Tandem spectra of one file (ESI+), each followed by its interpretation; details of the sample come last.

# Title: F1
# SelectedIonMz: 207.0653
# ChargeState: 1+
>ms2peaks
56.9651 : 3
82.8916 : 4
84.9597 : 48
91.0542 : 41 <C7H7+>
102.9700 : 9
109.0289 : 4 <C6H5O2+ loss of C5H6O2>
119.0491 : 85 <C8H7O+ loss of C3H4O3>
143.9191 : 4
143.9967 : 16
147.0439 : 67 <C9H7O2+ loss of C2H4O2>
165.8302 : 4
168.9899 : 4
175.0390 : 100 <C10H7O3+ loss of CH4O>
176.0424 : 5
207.0647 : 32 <C11H11O4+ (precursor)>
//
Tentatively Sinapic acid, COc1cc(C=CC(=O)O)cc(OC)c1O (C11H12O5, [M+H-H2O]+). Class: Cinnamic acids and derivatives. Retention 4.0 min.
Structure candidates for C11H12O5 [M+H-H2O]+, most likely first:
- 0.64 Sinapic acid, COc1cc(C=CC(=O)O)cc(OC)c1O
- 0.36 none of these

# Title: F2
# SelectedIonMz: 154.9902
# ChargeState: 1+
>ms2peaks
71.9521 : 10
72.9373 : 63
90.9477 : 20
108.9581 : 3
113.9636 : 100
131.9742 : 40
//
Reads as inorganic or metal-containing ion. Retention 4.0 min.

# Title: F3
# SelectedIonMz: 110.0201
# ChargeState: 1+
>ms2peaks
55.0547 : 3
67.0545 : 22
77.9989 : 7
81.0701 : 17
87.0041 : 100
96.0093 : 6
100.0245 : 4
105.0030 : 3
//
Reads as magnesium adduct ion (MgC2H4N3O+). A better scan would help confirm this. Retention 4.0 min.

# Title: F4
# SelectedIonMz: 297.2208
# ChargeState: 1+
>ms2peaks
69.0702 : 3 <C5H9+>
85.0648 : 9 <C5H9O+>
92.0312 : 4
95.0857 : 5 <C7H11+>
133.1008 : 4 <C10H13+>
157.1015 : 15 <C12H13+>
160.8179 : 4
169.0296 : 4
171.1167 : 13 <C13H15+>
185.1324 : 6 <C14H17+>
197.1329 : 6 <C15H17+>
204.9331 : 12
215.1428 : 9 <C15H19O+ loss of C6H10>
223.1491 : 6 <C17H19+ loss of C4H10O>
232.9283 : 22
250.9383 : 16
279.2104 : 18 <C21H27+ loss of H2O>
297.2209 : 100 <C21H29O+ (precursor)>
//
Ion formula C21H29O+; adduct and structure open. A better scan would help confirm this. Retention 4.0 min.
Structure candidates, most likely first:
- 0.21 Alfaxalone, CC(=O)C1CCC2C3CCC4CC(O)CCC4(C)C3C(=O)CC12C as [M+H-2H2O]+
- 0.14 CC(O)C1CCC2C3=CC=C4CC(O)CC(O)C4(C)C3CCC21C as [M+H-2H2O]+
- 0.07 CC(O)C1=CCC2C3CC=C4C(O)C(O)CCC4(C)C3CCC12C as [M+H-2H2O]+
- 0.06 16-Dehydropregnenolone, CC(=O)C1=CCC2C3CC=C4CC(O)CCC4(C)C3CCC12C as [M+H-H2O]+
- 0.05 CC(=O)C1CCC2C3=CC=C4C=CCCC4(C)C3CCC12C as [M+H]+
- 0.47 none of these

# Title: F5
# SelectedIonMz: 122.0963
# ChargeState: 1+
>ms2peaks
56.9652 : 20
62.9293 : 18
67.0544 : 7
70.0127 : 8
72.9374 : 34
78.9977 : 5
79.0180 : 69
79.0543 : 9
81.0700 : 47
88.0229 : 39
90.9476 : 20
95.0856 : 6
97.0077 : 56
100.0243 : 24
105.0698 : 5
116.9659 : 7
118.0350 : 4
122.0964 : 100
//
Ion formula C8H12N+; adduct and structure open. A better scan would help confirm this. Retention 4.1 min.

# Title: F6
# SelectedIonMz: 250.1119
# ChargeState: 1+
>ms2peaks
69.0700 : 17 <C5H9+>
79.9153 : 2
81.0107 : 2
84.0564 : 3
86.8907 : 2
92.0047 : 2
182.0492 : 100 <C6H8N5S+ loss of C5H8>
194.0493 : 14 <C7H8N5S+ loss of C4H8>
226.9532 : 3
250.1118 : 50 <C11H16N5S+ (precursor)>
//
Tentatively N-(3-methylbut-2-enyl)-2-methylsulfanyl-7H-purin-6-amine, CSc1nc(NCC=C(C)C)c2[nH]cnc2n1 (C11H15N5S, [M+H]+). Retention 4.2 min.
Structure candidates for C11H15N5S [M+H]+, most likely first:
- 0.61 N-(3-methylbut-2-enyl)-2-methylsulfanyl-7H-purin-6-amine, CSc1nc(NCC=C(C)C)c2[nH]cnc2n1
- 0.39 none of these

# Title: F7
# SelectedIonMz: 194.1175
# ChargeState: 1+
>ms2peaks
58.0656 : 21 <C3H8N+>
71.9521 : 24
107.0490 : 2
111.9681 : 3
112.9784 : 10
129.9792 : 3
130.9886 : 9
135.0439 : 60 <C8H7O2+ loss of C3H9N>
136.0473 : 2
148.9776 : 1
194.1174 : 100 <C11H16NO2+ (precursor)>
//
C11H16NO2+; most likely C11H16NO2 as [M]+. No structure assigned. Retention 4.2 min.
Structure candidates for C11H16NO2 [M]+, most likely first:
- 0.48 (4-carboxyphenyl)methyl-trimethylazanium, C[N+](C)(C)Cc1ccc(C(=O)O)cc1
- 0.03 (3-carboxyphenyl)methyl-trimethylazanium, C[N+](C)(C)Cc1cccc(C(=O)O)c1
- 0.49 none of these

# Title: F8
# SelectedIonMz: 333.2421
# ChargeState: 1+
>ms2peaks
81.0701 : 10 <C6H9+>
93.0697 : 5 <C7H9+>
95.0855 : 10 <C7H11+>
107.0854 : 10 <C8H11+>
119.0854 : 8 <C9H11+>
121.1010 : 10 <C9H13+>
133.1014 : 5 <C10H13+>
135.1165 : 9 <C10H15+>
145.1012 : 9 <C11H13+>
147.1168 : 10 <C11H15+>
149.1326 : 25 <C11H17+>
159.1165 : 4 <C12H15+>
175.1477 : 5 <C13H19+>
279.2100 : 12 <C21H27+ loss of 3 H2O>
280.2134 : 4
297.2200 : 15
315.2310 : 9 <C21H31O2+ loss of H2O>
333.2424 : 100 <C21H33O3+ (precursor)>
//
C21H33O3+; most likely C21H32O3 as [M+H]+. No structure assigned. Class: Steroids and steroid derivatives. Retention 4.3 min.
Structure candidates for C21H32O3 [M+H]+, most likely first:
- 0.24 5beta-dihydrodeoxycorticosterone, CC12CCC(=O)CC1CCC1C2CCC2(C)C(C(=O)CO)CCC12
- 0.11 Alfaxalone, CC(=O)C1CCC2C3CCC4CC(O)CCC4(C)C3C(=O)CC12C
- 0.04 CC1CCC2C(C1)C(=O)CC1C2CCC2(C)C(C(=O)CO)CCC12
- 0.03 CC12CC3OC3CC1CCC1C2CCC2(C)C(C(=O)CO)CCC12
- 0.58 none of these

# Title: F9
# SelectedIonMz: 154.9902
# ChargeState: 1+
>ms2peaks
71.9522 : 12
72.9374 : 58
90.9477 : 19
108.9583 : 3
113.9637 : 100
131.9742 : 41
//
Reads as inorganic or metal-containing ion. Retention 4.3 min.

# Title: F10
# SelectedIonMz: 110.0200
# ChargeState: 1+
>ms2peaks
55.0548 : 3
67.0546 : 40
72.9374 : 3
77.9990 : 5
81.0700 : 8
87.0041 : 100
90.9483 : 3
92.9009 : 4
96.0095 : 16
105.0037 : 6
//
Reads as magnesium adduct ion (MgC2H4N3O+). A better scan would help confirm this. Retention 4.4 min.

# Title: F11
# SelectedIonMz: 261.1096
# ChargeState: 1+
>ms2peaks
85.9879 : 5
95.0857 : 10 <C7H11+>
107.0853 : 10 <C8H11+>
121.1012 : 10 <C9H13+>
135.1171 : 6 <C10H15+>
142.9636 : 6
147.1174 : 6 <C11H15+>
149.1323 : 8 <C11H17+>
150.9868 : 5
187.1472 : 7
203.2142 : 7
243.2123 : 8
261.1092 : 100 <C13H18NaO4+ (precursor)>
//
C13H18NaO4+; most likely C13H18O4 as [M+Na]+. No structure assigned. A better scan would help confirm this. Retention 4.4 min.

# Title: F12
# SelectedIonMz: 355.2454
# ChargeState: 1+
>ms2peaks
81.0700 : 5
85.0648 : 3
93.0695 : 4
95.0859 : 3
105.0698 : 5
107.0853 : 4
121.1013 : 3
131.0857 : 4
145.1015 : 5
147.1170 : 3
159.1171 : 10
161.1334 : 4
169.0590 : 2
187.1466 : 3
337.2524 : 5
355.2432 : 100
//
Low-mass fragments fit 159.1171 C12H15+, 147.1170 C11H15+, 145.1015 C11H13+, 131.0857 C10H11+, 121.1013 C9H13+, 107.0853 C8H11+, 105.0698 C8H9+, 95.0859 C7H11+, 93.0695 C7H9+, 85.0648 C5H9O+, 81.0700 C6H9+. No formula scored well. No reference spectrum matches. Retention 4.4 min.

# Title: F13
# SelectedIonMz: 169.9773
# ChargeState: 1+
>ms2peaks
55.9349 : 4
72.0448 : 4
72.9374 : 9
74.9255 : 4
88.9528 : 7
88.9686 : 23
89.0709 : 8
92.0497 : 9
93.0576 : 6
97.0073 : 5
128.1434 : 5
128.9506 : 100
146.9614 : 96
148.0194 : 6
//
Reads as inorganic or metal-containing ion. Retention 4.4 min.

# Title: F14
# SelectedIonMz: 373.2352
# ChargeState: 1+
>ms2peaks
95.0855 : 18 <C7H11+>
107.0856 : 38 <C8H11+>
119.0855 : 22 <C9H11+>
121.1011 : 14 <C9H13+>
133.1012 : 28 <C10H13+>
135.1166 : 14 <C10H15+>
145.1010 : 21 <C11H13+>
147.1168 : 26 <C11H15+>
159.1168 : 29 <C12H15+>
161.1329 : 15 <C12H17+>
185.1325 : 14 <C14H17+>
199.1477 : 15 <C15H19+>
211.1484 : 17
213.1636 : 20 <C16H21+>
247.1691 : 30 <C16H23O2+>
261.1847 : 25 <C17H25O2+>
355.2631 : 100
373.2341 : 62 <C21H34NaO4+ (precursor)>
//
Tentative composition C21H34NaO4+. A better scan would help confirm this. Retention 4.4 min.

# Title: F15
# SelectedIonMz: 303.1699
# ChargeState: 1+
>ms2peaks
105.0121 : 4
166.0864 : 16 <C9H12NO2+>
180.1019 : 4 <C10H14NO2+>
243.1488 : 100 <C15H19N2O+ loss of C2H4O2>
244.1544 : 4
285.1589 : 5 <C17H21N2O2+ loss of H2O>
303.1695 : 80 <C17H23N2O3+ (precursor)>
//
Tentatively CCC1=C(C)C(=O)NC1=Cc1[nH]c(C)c(CCC(=O)O)c1C or a related isomer (C17H22N2O3, [M+H]+). Class: Tetrapyrroles and derivatives. Retention 4.6 min.
Structure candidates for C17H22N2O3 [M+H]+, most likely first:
- 0.29 CCC1=C(C)C(=O)NC1=Cc1[nH]c(C)c(CCC(=O)O)c1C
- 0.05 CCC1=C(CC)C(=Cc2[nH]cc(CCC(=O)O)c2C)NC1=O
- 0.04 CCC1=C(C)C(=O)NC1=Cc1cc(C)c(CCCC(=O)O)[nH]1
- 0.62 none of these

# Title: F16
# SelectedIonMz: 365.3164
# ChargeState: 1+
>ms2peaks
51.9891 : 4
70.0656 : 18 <C4H8N+>
72.0812 : 67 <C4H10N+>
81.0700 : 8 <C6H9+>
95.0857 : 8 <C7H11+>
109.1011 : 6 <C8H13+>
154.1193 : 5
348.2898 : 62 <C22H38NO2+ loss of NH3>
350.6723 : 6
365.3156 : 100 <C22H41N2O2+ (precursor)>
//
A weak lead: FA 18:3;O amide of putrescine, C22H40N2O2, [M+H]+. Retention 4.7 min.

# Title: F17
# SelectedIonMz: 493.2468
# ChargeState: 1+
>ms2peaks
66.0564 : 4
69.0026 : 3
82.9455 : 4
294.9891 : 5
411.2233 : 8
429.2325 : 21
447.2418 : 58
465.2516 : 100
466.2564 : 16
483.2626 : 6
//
Mass differences fit CO to 465.2516, CH2O2 to 447.2418. Ranked ion formulas (unconfirmed): C24H37N4O5S+ (56% of fragment height). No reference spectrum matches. Retention 4.7 min.

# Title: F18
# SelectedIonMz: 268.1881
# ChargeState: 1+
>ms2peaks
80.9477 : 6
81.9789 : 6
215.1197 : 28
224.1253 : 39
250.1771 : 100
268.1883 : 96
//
Mass differences fit H2O to 250.1771. Ranked ion formulas (unconfirmed): C13H27NNaO3+ (61% of fragment height). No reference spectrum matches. Retention 4.7 min.

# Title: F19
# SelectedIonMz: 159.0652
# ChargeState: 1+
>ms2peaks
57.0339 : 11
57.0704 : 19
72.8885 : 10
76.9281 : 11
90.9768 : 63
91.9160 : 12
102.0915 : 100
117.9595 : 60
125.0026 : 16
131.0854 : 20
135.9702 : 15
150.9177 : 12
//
Reads as inorganic or metal-containing ion. A better scan would help confirm this. Retention 4.8 min.

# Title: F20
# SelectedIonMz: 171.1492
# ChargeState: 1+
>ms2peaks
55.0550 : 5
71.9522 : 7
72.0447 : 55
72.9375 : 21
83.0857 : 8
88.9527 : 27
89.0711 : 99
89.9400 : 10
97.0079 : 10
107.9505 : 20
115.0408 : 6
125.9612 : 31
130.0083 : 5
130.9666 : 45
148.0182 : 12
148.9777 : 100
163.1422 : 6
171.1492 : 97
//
Tentative composition C9H19N2O+. Retention 4.8 min.

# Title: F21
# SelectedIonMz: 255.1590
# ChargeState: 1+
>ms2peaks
57.0704 : 11 <C4H9+>
109.1012 : 19 <C8H13+>
123.1171 : 2
135.0802 : 6 <C9H11O+>
137.0965 : 7 <C9H13O+>
139.0748 : 13 <C8H11O2+>
149.1327 : 13 <C11H17+>
151.1118 : 2
151.1481 : 9 <C11H19+>
167.1434 : 9 <C11H19O+ loss of C3H4O3>
176.9377 : 3
191.1433 : 3
193.1587 : 4
195.1380 : 100 <C12H19O2+ loss of C2H4O2>
196.1411 : 12
232.9279 : 7
250.9403 : 2
255.1592 : 7 <C14H23O4+ (precursor)>
//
C14H23O4+; most likely C14H22O4 as [M+H]+. No structure assigned. Retention 4.8 min.

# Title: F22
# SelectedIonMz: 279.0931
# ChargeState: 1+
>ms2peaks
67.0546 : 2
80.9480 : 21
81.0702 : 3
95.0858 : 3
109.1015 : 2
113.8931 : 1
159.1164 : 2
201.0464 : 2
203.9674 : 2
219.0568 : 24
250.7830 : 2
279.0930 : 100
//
Tentative composition C18H16OP+. Retention 4.8 min.

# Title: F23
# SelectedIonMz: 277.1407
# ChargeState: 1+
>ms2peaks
65.0248 : 5
81.0702 : 6 <C6H9+>
93.0699 : 8 <C7H9+>
95.0860 : 6 <C7H11+>
135.1174 : 12 <C10H15+>
152.9339 : 5
198.9103 : 7
254.2720 : 7
277.1411 : 100 <C14H22NaO4+ (precursor)>
//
C14H22NaO4+; most likely C14H22O4 as [M+Na]+. No structure assigned. A better scan would help confirm this. Retention 4.8 min.

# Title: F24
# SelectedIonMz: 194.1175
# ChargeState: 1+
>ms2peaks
57.0703 : 1
58.0656 : 18 <C3H8N+>
71.9522 : 20
107.0491 : 2
109.1011 : 2
111.9683 : 5
112.9785 : 7
129.9789 : 2
130.9889 : 11
135.0441 : 62 <C8H7O2+ loss of C3H9N>
135.1168 : 1
136.0474 : 2
149.1319 : 2
194.1176 : 100 <C11H16NO2+ (precursor)>
//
C11H16NO2+; most likely C11H16NO2 as [M]+. No structure assigned. Retention 4.8 min.
Structure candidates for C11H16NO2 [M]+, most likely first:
- 0.48 (4-carboxyphenyl)methyl-trimethylazanium, C[N+](C)(C)Cc1ccc(C(=O)O)cc1
- 0.03 (3-carboxyphenyl)methyl-trimethylazanium, C[N+](C)(C)Cc1cccc(C(=O)O)c1
- 0.49 none of these

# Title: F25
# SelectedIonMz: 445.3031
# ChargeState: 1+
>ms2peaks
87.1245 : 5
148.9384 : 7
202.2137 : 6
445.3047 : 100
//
Tentative composition C24H42N2NaO4+. A better scan would help confirm this. Retention 4.9 min.

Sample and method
Organism: Rattus
MS platform: Q Exactive
Preparation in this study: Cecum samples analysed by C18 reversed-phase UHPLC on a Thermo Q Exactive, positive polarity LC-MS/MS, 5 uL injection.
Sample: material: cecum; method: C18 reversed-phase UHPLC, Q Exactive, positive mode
Data set: SEED - Rat Cecum
MassIVE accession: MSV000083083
